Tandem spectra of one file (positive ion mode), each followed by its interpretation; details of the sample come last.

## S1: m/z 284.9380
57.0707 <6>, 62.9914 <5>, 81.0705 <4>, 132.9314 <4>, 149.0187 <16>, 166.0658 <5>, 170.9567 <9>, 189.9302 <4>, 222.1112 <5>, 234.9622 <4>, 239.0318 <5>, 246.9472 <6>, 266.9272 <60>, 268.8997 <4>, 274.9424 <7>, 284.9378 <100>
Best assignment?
Likely inorganic or metal-containing ion. (p = 0.80). Retention time: 0.7 min.

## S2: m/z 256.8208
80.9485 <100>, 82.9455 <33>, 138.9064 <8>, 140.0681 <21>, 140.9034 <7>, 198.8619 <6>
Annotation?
Likely inorganic or metal-containing ion. (p = 0.80). Retention time: 0.8 min.

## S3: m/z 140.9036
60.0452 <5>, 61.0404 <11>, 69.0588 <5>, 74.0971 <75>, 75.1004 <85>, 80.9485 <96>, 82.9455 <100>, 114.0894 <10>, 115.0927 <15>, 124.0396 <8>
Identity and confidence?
Formula: undetermined. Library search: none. Retention time: 0.8 min.

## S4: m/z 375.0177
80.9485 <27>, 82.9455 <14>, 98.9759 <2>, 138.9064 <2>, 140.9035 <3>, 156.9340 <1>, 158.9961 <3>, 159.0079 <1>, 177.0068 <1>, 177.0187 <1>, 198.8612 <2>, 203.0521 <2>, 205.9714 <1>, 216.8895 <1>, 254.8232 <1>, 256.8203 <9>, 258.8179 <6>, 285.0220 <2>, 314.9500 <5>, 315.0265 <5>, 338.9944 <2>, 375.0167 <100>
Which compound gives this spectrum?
Likely inorganic or metal-containing ion. (p = 0.65). Retention time: 0.8 min.

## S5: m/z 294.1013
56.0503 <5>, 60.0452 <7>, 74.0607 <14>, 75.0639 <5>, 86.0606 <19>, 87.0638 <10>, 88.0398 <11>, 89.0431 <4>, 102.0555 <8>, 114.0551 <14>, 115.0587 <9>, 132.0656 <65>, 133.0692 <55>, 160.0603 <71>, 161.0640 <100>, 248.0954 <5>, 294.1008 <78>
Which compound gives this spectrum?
Ion formula C10H17N2O8+; adduct and structure open. The selected precursor is its M+1 isotope peak. (p = 0.97). Retention time: 0.9 min.

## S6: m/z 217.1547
56.0503 <4> <C3H6N+>, 58.0659 <3> <C3H8N+>, 70.0658 <5> <C4H8N+>, 84.0813 <56> <C5H10N+>, 102.0553 <8> <C4H8NO2+>, 114.1279 <3> <C7H16N+>, 116.0706 <3> <C5H10NO2+>, 126.0914 <6> <C7H12NO+>, 129.1383 <3> <C7H17N2+>, 130.0499 <8> <C5H8NO3+>, 130.0863 <14> <C6H12NO2+>, 130.1227 <6> <C7H16NO+>, 143.0814 <2> <C6H11N2O2+>, 158.0809 <5> <C7H12NO3+>, 171.1488 <3>, 175.1440 <12> <C8H19N2O2+>, 189.0865 <6>, 199.1442 <4> <C10H19N2O2+>, 217.1543 <100> <C10H21N2O3+ precursor>
Which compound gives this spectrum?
[M+H]+ of C10H20N2O3; best candidate, uncertain: N2-acetyl,N6,N6-dimethyllysine, CC(=O)NC(CCCCN(C)C)C(=O)O. Class: Carboxylic acids and derivatives. (p = 0.66). Retention time: 1.2 min.
Candidates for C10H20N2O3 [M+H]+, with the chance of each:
  N2-acetyl,N6,N6-dimethyllysine, CC(=O)NC(CCCCN(C)C)C(=O)O 0.66
  other 0.34

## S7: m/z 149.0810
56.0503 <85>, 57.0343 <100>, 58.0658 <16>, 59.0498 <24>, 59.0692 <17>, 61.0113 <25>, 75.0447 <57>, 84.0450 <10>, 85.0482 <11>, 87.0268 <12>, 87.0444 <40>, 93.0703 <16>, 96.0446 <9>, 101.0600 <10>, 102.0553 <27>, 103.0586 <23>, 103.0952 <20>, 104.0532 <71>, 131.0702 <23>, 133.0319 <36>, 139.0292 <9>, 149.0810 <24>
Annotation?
Ion formula C6H13O4+; adduct and structure open. Retention time: 1.4 min.

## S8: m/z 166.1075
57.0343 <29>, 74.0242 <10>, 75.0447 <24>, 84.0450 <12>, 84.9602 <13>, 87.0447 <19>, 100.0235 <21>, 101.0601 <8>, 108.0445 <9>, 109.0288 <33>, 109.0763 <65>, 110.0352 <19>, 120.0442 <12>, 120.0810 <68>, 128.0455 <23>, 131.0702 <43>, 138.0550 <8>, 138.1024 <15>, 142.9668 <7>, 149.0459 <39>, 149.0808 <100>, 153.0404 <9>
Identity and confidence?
Ion formula C6H16NO4+; adduct and structure open. Retention time: 1.4 min.

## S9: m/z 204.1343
57.0456 <5> <C2H5N2+>, 60.0452 <6> <C2H6NO+>, 60.0816 <18> <C3H10N+>, 71.0499 <8> <C4H7O+>, 71.0610 <7> <C3H7N2+>, 85.0290 <100> <C4H5O2+>, 134.0813 <8> <C5H12NO3+>, 145.0496 <14>, 158.1287 <10> <C7H16N3O+>
Annotation?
C8H18N3O3+; most likely C8H17N3O3 as [M+H]+. No structure assigned. (p = 0.87). Retention time: 1.5 min.
Candidates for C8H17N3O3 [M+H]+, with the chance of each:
  CN=C(NC)NCCCC(O)C(=O)O (in silico) 0.19
  other 0.81

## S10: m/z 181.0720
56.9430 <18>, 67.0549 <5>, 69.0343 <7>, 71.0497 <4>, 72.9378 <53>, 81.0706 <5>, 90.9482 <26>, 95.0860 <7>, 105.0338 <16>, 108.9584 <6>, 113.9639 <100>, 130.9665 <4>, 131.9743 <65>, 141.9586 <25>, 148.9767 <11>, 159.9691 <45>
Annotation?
Best ion formula, uncertain: C7H9N4O2+. Another ion of the same compound would help confirm this. Some main peaks are unassigned, so the spectrum may be mixed. Retention time: 2.3 min.

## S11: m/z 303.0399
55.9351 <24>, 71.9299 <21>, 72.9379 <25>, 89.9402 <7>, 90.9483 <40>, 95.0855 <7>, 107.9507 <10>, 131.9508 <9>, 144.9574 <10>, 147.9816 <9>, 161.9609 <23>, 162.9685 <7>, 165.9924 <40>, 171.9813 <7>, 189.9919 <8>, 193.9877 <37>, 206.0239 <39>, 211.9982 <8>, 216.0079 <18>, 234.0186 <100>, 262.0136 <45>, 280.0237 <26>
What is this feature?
Reads as iron adduct ion (FeC10H17NO6+). (p = 0.83). Retention time: 2.5 min.

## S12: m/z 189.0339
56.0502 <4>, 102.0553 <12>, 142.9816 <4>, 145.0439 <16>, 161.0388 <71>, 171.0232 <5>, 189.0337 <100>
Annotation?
Neutral losses: CO to 161.0388, CO2 to 145.0439. By mass alone: 102.0553 C4H8NO2+, 56.0502 C3H6N+. Formula: undetermined. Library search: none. Retention time: 3.6 min.

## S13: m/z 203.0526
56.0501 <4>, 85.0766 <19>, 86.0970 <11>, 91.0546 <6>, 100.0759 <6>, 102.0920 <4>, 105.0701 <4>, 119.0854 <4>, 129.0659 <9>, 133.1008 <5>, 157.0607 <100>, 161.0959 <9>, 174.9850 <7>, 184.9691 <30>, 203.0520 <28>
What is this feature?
By mass alone: 129.0659 C5H9N2O2+, 91.0546 C7H7+. Formula: undetermined. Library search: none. Retention time: 4.6 min.

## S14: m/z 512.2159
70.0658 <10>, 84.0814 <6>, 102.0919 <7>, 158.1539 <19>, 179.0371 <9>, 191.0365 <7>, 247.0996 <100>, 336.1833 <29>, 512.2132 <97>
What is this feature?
By mass alone: 102.0919 C5H12NO+, 84.0814 C5H10N+, 70.0658 C4H8N+. Formula: undetermined. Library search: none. Retention time: 4.8 min.

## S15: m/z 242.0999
58.0660 <12> <C3H8N+>, 67.0549 <6> <C5H7+>, 75.0265 <9>, 76.0262 <5>, 77.0937 <5>, 81.0705 <10> <C6H9+>, 84.0813 <8> <C5H10N+>, 86.0971 <7> <C5H12N+>, 93.0373 <28>, 102.0918 <10> <C5H12NO+>, 112.0371 <8> <C3H7NNaO2+>, 171.1259 <9>, 175.0457 <5>, 196.1331 <19>, 242.1001 <100> <C9H17NNaO5+ precursor>
What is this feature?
Ion formula C9H17NNaO5+; adduct and structure open. A better scan would help confirm this. (p = 0.94). Retention time: 4.8 min.

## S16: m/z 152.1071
91.0548 <100> <C7H7+>, 110.0604 <24> <C6H8NO+>, 152.1069 <19> <C9H14NO+ precursor>
What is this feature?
C9H14NO+; most likely C9H13NO as [M+H]+. No structure assigned. (p = 0.84). Retention time: 4.8 min.

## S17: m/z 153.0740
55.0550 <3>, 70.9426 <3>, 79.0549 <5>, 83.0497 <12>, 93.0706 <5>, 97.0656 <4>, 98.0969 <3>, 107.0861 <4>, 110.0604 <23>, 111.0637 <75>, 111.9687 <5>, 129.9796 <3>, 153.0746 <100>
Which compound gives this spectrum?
Ion formula C8H10NO2+; adduct and structure open. The selected precursor is its M+1 isotope peak. Retention time: 4.9 min.

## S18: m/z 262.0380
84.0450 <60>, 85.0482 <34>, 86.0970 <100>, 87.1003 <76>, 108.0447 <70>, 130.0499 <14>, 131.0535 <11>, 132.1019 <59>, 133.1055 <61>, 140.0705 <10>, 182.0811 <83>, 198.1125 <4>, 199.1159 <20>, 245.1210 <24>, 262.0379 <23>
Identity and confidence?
C9H12NO6S+; most likely C9H11NO6S as [M+H]+. No structure assigned. Retention time: 4.9 min.

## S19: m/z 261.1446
84.0450 <52> <C4H6NO+>, 86.0970 <100> <C5H12N+>, 97.0080 <6>, 109.0451 <4>, 130.0502 <13> <C5H8NO3+>, 132.1020 <84> <C6H14NO2+>, 142.0499 <4> <C6H8NO3+>, 151.0546 <15>, 161.0388 <70>, 179.0495 <29>, 197.0599 <6>, 198.1122 <13>, 225.0699 <4>, 233.0962 <17>, 243.0799 <9>, 244.1181 <13> <C11H18NO5+>, 261.1445 <43> <C11H21N2O5+ precursor>
Which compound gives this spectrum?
Tentatively gamma-Glutamylleucine, CC(C)CC(NC(=O)CCC(N)C(=O)O)C(=O)O or a related isomer (C11H20N2O5, [M+H]+). (p = 0.58). Retention time: 4.9 min.
Candidates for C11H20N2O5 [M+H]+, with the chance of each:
  gamma-Glutamylleucine, CC(C)CC(NC(=O)CCC(N)C(=O)O)C(=O)O 0.47
  gamma-Glu-Ile, CCC(C)C(NC(=O)CCC(N)C(=O)O)C(=O)O 0.20
  2-[[(4S)-4-amino-4-carboxybutanoyl]amino]hexanoic acid, CCCCC(NC(=O)CCC(N)C(=O)O)C(=O)O 0.05
  Glu-Leu, CC(C)CC(NC(=O)C(N)CCC(=O)O)C(=O)O 0.05
  other 0.23

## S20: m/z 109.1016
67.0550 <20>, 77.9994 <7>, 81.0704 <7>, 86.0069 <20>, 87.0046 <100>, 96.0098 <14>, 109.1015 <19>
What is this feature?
Ion formula C8H13+; adduct and structure open. Possibly formed in the source. Some main peaks are unassigned, so the spectrum may be mixed. Retention time: 5.0 min.

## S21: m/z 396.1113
97.0111 <7> <C5H5S+>, 112.0220 <18> <C5H6NS+>, 115.0544 <8> <C9H7+>, 125.0045 <51>, 126.0124 <19>, 137.0598 <51> <C8H9O2+>, 139.0324 <11>, 140.0166 <14> <C6H6NOS+>, 140.9989 <7>, 143.0492 <25> <C10H7O+>, 156.0226 <13>, 167.0275 <20>, 175.0755 <32> <C11H11O2+>, 178.0863 <55> <C10H12NO2+>, 227.0066 <6> <C8H5NO7+•>, 241.0376 <7> <C7H13O7S+>, 267.1013 <9>, 299.1276 <23>, 316.1546 <17> <C18H22NO4+>, 324.0581 <30>, 368.0482 <6>, 396.1111 <100> <C18H22NO7S+ precursor>
What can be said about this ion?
Best ion formula, uncertain: C18H22NO7S+. (p = 0.57). Retention time: 5.0 min.

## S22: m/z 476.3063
83.0497 <14> <C5H7O+>, 87.0445 <10> <C4H7O2+>, 88.0763 <14>, 89.0602 <75> <C4H9O2+>, 98.0967 <10>, 101.0601 <16> <C5H9O2+>, 116.0706 <5>, 133.0859 <25> <C6H13O3+>, 142.1227 <11>, 143.1261 <7>, 145.0856 <5> <C7H13O3+>, 156.1014 <3>, 160.1331 <15> <C8H18NO2+>, 161.1374 <3>, 174.1125 <14> <C8H16NO3+>, 175.1157 <6>, 176.1171 <3>, 396.2086 <4>, 459.2792 <48>, 476.3098 <100> <C20H46NO11+ precursor>
Annotation?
Best ion formula, uncertain: C20H46NO11+. Class: Organooxygen compounds. (p = 0.76). Retention time: 5.1 min.

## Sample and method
Species: Homo sapiens
Study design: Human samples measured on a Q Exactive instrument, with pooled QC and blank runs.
Method: Q Exactive
Data set: data grenoble-08-06-2020-blabla
Tags: chu
